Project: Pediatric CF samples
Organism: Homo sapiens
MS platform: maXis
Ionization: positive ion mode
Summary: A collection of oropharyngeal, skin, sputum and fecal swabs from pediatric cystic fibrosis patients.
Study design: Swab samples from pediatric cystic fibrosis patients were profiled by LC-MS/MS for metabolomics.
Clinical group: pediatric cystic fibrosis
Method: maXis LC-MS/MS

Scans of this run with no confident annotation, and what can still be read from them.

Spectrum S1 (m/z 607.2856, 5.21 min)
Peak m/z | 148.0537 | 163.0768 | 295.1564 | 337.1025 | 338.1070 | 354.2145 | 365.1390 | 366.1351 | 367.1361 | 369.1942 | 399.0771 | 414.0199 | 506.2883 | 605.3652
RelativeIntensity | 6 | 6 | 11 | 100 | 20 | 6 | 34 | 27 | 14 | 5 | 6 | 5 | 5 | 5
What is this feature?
Unassigned.

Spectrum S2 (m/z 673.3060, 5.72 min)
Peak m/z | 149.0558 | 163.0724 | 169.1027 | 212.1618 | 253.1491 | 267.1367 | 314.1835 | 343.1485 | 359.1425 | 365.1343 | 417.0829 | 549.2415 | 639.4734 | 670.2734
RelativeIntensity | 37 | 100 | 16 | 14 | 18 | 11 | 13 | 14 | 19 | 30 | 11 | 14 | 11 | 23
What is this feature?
Tentative composition C32H49O15+. Another ion of the same compound would help confirm this. Much of the strong signal is not assigned to this ion.

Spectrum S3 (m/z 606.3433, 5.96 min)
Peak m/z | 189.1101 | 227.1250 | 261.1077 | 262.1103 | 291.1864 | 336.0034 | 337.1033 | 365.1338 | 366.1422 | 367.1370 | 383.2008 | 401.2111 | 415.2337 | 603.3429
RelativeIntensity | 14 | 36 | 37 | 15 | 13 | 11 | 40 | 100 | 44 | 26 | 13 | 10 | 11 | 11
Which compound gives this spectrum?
Tentative composition C29H52NO12+. This scan alone may not settle the call.
